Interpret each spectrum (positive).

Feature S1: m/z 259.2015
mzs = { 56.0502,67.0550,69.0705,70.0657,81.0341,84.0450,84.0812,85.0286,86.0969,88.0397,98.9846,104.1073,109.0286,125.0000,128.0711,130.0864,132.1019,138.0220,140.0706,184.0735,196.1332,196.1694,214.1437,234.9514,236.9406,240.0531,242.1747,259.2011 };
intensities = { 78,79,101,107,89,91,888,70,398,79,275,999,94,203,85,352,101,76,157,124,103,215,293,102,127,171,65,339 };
ann = ["C3H6N+","C5H7+ loss of C8H20N2O3","C5H9+ loss of C8H18N2O3","C4H8N+ loss of C9H19NO3","C5H5O+ loss of C8H22N2O2","C4H6NO+ loss of C9H21NO2","C5H10N+ loss of C8H17NO3","C4H5O2+ loss of C9H22N2O","C5H12N+ loss of C8H15NO3","C3H6NO2+ loss of C10H21NO","","C5H14NO+ loss of C8H13NO2","C6H5O2+ loss of C7H22N2O","","C6H10NO2+ loss of C7H17NO","C6H12NO2+ loss of C7H15NO","C6H14NO2+ loss of C7H13NO","","C7H10NO2+ loss of C6H17NO","","C11H18NO2+ loss of C2H9NO","C12H22NO+ loss of CH5NO2","C11H20NO3+ loss of C2H7N","","","","C13H24NO3+ loss of NH3","C13H27N2O3+ precursor"]
C13H27N2O3+; most likely C13H23NO3 as [M+NH4]+. No structure assigned. Estimated probability 0.74. RT 56 s.

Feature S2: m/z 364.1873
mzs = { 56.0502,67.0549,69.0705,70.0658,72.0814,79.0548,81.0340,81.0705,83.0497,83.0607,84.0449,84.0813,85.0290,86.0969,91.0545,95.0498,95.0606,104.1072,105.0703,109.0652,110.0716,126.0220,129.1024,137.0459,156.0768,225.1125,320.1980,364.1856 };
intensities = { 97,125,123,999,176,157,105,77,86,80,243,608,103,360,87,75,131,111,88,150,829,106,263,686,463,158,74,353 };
Low-mass fragments fit 156.0768 C6H10N3O2+, 110.0716 C5H8N3+, 109.0652 C7H9O+, 105.0703 C8H9+, 104.1072 C5H14NO+, 95.0606 C5H7N2+, 95.0498 C6H7O+, 91.0545 C7H7+, 86.0969 C5H12N+, 85.0290 C4H5O2+, 84.0813 C5H10N+, 84.0449 C4H6NO+, 83.0607 C4H7N2+, 83.0497 C5H7O+, 81.0705 C6H9+, 81.0340 C5H5O+, 79.0548 C6H7+, 72.0814 C4H10N+, 70.0658 C4H8N+, 69.0705 C5H9+, 67.0549 C5H7+, 56.0502 C3H6N+. Often a marker: 110.0716 (histidine immonium), 84.0813 (lysine or pipecolate immonium), 84.0449 (glutamate or glutamine fragment); isomers are possible. RT 120 s.

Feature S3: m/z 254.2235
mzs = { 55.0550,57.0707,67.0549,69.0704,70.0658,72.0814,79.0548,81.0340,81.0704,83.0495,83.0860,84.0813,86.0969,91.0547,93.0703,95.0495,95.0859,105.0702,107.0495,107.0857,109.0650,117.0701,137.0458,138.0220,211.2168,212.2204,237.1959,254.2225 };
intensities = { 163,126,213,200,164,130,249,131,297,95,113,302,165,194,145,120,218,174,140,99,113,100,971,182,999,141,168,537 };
Low-mass fragments fit 107.0857 C8H11+, 95.0859 C7H11+, 95.0495 C6H7O+, 93.0703 C7H9+, 86.0969 C5H12N+, 84.0813 C5H10N+, 83.0860 C6H11+, 83.0495 C5H7O+, 81.0704 C6H9+, 81.0340 C5H5O+, 79.0548 C6H7+, 72.0814 C4H10N+, 70.0658 C4H8N+, 69.0704 C5H9+, 67.0549 C5H7+, 57.0707 C4H9+, 55.0550 C4H7+. Often a marker: 86.0969 (leucine or isoleucine immonium), 84.0813 (lysine or pipecolate immonium), 70.0658 (proline immonium); isomers are possible. RT 129 s.

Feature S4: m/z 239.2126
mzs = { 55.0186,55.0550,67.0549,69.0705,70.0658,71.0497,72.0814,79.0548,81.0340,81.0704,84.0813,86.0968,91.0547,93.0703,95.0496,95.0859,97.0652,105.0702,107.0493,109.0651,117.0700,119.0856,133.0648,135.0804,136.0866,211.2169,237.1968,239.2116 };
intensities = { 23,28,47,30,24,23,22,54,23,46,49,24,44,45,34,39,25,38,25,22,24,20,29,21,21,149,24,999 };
Formula candidates: C14H27N2O+ (score 0.33, explains 96%). Low-mass fragments fit 109.0651 C7H9O+, 97.0652 C6H9O+, 95.0859 C7H11+, 95.0496 C6H7O+, 93.0703 C7H9+, 86.0968 C5H12N+, 84.0813 C5H10N+, 81.0704 C6H9+, 81.0340 C5H5O+, 79.0548 C6H7+, 72.0814 C4H10N+, 71.0497 C4H7O+, 70.0658 C4H8N+, 69.0705 C5H9+, 67.0549 C5H7+, 55.0550 C4H7+, 55.0186 C3H3O+. Often a marker: 86.0968 (leucine or isoleucine immonium), 84.0813 (lysine or pipecolate immonium), 70.0658 (proline immonium); isomers are possible. RT 132 s.

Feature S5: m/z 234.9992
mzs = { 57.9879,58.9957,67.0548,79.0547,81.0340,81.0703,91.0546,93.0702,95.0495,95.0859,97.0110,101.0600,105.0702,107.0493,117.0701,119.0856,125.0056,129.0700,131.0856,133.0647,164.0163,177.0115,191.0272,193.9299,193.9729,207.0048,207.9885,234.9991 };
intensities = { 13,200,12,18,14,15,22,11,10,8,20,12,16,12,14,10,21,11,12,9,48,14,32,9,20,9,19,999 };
ann = ["","C2H3S+ loss of C8H4N2OS","","","","","","","","","","","","","","","C6H5OS+ loss of C4H2N2S","","","","C8H6NOS+ loss of C2HNS","C8H5N2OS+ loss of C2H2S","C9H7N2OS+ loss of CS","","","C9H7N2S2+ loss of CO","C9H6NOS2+ loss of HCN","C10H7N2OS2+ precursor"]
C10H7N2OS2+; most likely C10H6N2OS2 as [M+H]+. No structure assigned. Class: Benzothiazoles. This scan alone may not settle the call. Estimated probability 0.92. RT 142 s.
Ranked candidates for C10H6N2OS2 [M+H]+: 16% 2-(1,3-thiazol-2-yl)-1,3-benzothiazol-6-ol, Oc1ccc2nc(-c3nccs3)sc2c1 (in silico); 84% not listed

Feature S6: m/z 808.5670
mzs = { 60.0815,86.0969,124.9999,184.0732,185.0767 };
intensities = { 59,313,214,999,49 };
ann = ["C3H10N+","C5H12N+","C2H6O4P+","C5H15NO4P+",""]
[M+H]+ of C42H82NO11P; a weak lead is CCCCCCCCCCCCCCCC(=O)OCC(COP(=O)([O-])OCC[N+](C)(C)C)OC(=O)CCCCCCCC1OOC(CCCCCCCC)O1 or something close to it. Class: Glycerophospholipids. Estimated probability 0.53. RT 180 s.
Ranked candidates for C42H82NO11P [M+H]+: 33% CCCCCCCCCCCCCCCC(=O)OCC(COP(=O)([O-])OCC[N+](C)(C)C)OC(=O)CCCCCCCC1OOC(CCCCCCCC)O1; 67% not listed

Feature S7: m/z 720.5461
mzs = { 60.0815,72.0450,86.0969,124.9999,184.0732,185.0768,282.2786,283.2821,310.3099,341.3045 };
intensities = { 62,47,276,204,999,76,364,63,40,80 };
Low-mass fragments fit 86.0969 C5H12N+, 60.0815 C3H10N+. RT 218 s.

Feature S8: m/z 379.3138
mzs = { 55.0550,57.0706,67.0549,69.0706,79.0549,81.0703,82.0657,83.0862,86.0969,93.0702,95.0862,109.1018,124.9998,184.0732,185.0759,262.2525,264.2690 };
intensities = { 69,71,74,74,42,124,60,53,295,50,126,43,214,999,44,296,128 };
Low-mass fragments fit 95.0862 C7H11+, 86.0969 C5H12N+, 83.0862 C6H11+, 82.0657 C5H8N+, 81.0703 C6H9+, 69.0706 C5H9+, 67.0549 C5H7+, 57.0706 C4H9+, 55.0550 C4H7+. RT 224 s.

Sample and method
Organism or sample type: Mus musculus
Acquired on: Q Exactive
Extract: methanol-water (1:1)
Material: heart slices
Latitude and longitude as deposited: 35.19 N, 97.44 W
Method: C8 column, positive mode, Q Exactive
Data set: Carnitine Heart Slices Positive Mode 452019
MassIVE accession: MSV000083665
